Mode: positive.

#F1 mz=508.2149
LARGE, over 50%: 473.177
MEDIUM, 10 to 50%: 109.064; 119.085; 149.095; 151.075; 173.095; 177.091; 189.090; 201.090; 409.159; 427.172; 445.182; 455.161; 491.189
By mass alone: 149.095 C10H13O+, 119.085 C9H11+, 109.064 C7H9O+. RT = 355 s

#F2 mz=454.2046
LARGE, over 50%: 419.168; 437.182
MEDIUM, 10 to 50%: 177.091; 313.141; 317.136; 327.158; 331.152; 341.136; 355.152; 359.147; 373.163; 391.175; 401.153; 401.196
No annotation. RT = 356 s

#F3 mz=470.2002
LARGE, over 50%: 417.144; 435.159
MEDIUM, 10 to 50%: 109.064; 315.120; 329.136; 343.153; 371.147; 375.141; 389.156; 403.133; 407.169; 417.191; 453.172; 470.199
By mass alone: 109.064 C7H9O+. RT = 357 s

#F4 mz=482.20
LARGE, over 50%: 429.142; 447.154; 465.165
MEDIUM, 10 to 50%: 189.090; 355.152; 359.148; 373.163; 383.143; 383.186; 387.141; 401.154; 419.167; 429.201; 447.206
Not annotated. RT = 357 s

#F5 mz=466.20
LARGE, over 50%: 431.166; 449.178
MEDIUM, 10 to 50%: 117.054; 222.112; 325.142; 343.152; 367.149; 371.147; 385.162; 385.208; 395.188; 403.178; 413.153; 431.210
Reads as calcium adduct ion (CaC18H38N2O7S+). (p = 0.61). RT = 358 s

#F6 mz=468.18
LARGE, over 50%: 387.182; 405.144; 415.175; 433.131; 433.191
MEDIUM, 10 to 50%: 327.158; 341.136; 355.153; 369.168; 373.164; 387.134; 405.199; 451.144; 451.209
Reads as calcium adduct ion (CaC17H36N2O8S+). (p = 0.57). RT = 358 s

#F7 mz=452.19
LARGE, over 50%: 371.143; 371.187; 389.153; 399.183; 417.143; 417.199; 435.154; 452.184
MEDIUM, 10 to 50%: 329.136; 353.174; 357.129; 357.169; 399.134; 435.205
No confident match or formula. RT = 359 s

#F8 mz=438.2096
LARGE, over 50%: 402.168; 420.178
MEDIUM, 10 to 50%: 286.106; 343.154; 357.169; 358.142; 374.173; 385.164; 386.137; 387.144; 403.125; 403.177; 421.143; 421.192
No annotation. RT = 360 s

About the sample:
Source given for the study: environmental samples
Mass spectrometer: Q Exactive
Study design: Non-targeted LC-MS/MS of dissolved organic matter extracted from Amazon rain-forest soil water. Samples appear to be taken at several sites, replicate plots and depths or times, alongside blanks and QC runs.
Extract: solid phase extraction (PPL), methanol
Material: soil dissolved organic matter
Method: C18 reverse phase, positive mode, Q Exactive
Setting: Amazon rain-forest soil
Data set: Soil DOM
Repository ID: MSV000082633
